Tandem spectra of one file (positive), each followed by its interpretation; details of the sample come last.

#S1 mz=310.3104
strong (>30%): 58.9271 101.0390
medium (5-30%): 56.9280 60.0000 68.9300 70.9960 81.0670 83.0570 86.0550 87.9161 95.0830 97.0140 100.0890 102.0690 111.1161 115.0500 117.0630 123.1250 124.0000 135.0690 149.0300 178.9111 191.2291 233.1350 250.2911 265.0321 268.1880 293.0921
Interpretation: Tentative composition C20H40NO+. Much of the strong signal is not assigned to this ion. RT = 3068 s

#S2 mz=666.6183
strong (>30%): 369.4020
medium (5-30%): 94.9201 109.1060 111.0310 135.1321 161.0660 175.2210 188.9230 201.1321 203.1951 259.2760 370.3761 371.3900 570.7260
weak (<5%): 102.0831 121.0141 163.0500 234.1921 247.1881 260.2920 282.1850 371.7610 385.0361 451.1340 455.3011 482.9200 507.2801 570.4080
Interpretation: Composition C45H80NO2+; not identified further. A better scan would help confirm this. Much of the strong signal is not assigned to this ion. RT = 3067 s

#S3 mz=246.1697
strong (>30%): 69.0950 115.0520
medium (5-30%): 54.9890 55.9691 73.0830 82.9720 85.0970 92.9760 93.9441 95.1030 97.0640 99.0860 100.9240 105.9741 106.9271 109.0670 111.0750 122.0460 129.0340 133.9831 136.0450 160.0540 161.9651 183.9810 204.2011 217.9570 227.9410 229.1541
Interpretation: Tentative composition C12H24NO4+. A better scan would help confirm this. Much of the strong signal is not assigned to this ion. RT = 3067 s

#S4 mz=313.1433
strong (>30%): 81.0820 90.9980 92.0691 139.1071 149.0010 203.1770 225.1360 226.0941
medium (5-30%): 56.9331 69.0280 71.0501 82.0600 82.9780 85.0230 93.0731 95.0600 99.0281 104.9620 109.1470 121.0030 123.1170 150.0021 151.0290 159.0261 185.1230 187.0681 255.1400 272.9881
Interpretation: No confident match or formula. RT = 3069 s

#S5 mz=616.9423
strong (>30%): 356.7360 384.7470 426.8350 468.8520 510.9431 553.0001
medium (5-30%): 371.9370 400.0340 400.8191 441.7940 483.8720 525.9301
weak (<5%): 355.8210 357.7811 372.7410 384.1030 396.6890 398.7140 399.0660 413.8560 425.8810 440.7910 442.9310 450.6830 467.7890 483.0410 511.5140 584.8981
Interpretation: Reads as inorganic or metal-containing ion. (p = 0.65). RT = 3069 s

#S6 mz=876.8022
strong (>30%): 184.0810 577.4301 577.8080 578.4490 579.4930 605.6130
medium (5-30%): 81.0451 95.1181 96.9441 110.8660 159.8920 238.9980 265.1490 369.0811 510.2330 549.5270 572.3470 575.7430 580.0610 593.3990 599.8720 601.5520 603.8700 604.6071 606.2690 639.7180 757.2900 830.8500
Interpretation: Tentative composition C55H106NO6+. RT = 3069 s

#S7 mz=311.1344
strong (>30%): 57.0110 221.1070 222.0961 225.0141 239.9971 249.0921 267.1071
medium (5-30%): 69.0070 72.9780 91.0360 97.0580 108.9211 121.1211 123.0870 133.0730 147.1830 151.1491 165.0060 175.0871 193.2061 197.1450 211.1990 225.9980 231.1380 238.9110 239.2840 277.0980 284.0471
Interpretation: Reads as siloxane background ion. A better scan would help confirm this. (p = 0.93). RT = 3068 s

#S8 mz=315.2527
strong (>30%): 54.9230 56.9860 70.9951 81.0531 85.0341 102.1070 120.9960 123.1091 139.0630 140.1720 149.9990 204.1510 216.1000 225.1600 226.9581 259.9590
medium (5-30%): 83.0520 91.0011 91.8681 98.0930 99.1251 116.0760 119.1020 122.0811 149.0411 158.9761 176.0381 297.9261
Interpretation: Unknown. RT = 3069 s

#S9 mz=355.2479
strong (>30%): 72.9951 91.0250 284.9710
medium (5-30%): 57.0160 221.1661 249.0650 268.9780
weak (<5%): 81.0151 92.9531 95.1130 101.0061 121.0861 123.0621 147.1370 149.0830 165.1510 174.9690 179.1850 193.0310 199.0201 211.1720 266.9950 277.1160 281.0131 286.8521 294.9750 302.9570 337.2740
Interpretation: Reads as siloxane background ion. A better scan would help confirm this. (p = 0.93). RT = 3068 s

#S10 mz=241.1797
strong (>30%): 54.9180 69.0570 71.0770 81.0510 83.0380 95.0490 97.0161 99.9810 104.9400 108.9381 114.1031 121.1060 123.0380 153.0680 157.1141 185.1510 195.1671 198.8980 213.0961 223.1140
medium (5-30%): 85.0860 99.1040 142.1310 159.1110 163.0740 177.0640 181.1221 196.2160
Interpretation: Not annotated. RT = 3069 s

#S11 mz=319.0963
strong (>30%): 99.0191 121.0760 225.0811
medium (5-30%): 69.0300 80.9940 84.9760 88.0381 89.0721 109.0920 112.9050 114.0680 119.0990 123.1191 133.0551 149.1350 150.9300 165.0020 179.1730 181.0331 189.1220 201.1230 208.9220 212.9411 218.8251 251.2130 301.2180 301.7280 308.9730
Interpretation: No annotation. RT = 3069 s

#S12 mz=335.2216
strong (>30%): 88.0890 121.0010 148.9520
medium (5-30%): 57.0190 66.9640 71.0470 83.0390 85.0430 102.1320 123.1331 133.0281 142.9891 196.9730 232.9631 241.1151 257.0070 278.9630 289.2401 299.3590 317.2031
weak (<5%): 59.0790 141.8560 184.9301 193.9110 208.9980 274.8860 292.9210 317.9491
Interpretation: Tentative composition C20H31O4+. RT = 3069 s

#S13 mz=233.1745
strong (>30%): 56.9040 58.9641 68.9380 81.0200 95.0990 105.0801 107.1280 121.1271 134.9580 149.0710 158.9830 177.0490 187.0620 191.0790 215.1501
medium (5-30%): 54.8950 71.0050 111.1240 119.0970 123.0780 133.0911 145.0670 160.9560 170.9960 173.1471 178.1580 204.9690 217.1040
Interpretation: No annotation. RT = 3070 s

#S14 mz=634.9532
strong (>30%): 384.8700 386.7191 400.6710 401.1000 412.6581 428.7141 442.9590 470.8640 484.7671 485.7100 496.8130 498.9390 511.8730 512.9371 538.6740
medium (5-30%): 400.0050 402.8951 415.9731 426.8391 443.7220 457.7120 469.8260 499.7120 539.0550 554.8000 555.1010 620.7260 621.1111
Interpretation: Reads as inorganic or metal-containing ion. (p = 0.65). RT = 3068 s

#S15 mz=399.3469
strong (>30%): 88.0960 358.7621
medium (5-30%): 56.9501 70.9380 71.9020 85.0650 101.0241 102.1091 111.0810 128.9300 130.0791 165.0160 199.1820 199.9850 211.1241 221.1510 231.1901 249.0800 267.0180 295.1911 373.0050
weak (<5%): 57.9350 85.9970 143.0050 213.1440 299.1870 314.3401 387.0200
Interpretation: Tentative composition C24H47O4+. Much of the strong signal is not assigned to this ion. RT = 3069 s

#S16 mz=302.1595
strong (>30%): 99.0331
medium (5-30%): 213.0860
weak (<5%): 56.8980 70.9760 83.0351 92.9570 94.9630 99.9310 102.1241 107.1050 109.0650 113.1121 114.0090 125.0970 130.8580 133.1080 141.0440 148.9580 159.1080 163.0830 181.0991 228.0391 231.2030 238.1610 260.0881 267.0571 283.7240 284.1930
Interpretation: Composition C14H24NO6+; not identified further. A better scan would help confirm this. Much of the strong signal is not assigned to this ion. RT = 3069 s

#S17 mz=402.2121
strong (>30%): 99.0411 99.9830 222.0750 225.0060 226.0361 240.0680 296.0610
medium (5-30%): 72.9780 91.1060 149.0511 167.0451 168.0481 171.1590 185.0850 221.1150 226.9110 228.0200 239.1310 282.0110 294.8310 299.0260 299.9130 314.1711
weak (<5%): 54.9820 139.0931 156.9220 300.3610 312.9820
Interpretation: Reads as siloxane background ion. A better scan would help confirm this. (p = 0.93). RT = 3068 s

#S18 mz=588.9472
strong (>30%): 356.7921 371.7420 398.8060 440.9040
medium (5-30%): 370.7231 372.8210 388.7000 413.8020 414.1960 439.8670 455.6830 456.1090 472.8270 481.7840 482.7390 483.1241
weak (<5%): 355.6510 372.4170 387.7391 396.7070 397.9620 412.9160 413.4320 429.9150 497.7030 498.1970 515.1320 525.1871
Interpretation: Reads as inorganic or metal-containing ion. (p = 0.65). RT = 3069 s

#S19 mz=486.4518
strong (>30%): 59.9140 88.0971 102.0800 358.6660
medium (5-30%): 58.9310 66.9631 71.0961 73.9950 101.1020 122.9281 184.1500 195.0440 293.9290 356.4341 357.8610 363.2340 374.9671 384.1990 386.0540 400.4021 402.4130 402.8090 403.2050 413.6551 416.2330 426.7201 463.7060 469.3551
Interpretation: Tentative composition C29H60NO4+. Much of the strong signal is not assigned to this ion. RT = 3068 s

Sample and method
Organism or sample type: Homo sapiens
Mass spectrometer: Orbitrap Eclipse
Study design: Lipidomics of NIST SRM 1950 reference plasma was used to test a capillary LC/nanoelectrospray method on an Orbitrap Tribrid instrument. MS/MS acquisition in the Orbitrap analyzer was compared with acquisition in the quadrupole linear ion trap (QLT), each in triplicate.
Method: MS/MS in quadrupole linear ion trap
Material: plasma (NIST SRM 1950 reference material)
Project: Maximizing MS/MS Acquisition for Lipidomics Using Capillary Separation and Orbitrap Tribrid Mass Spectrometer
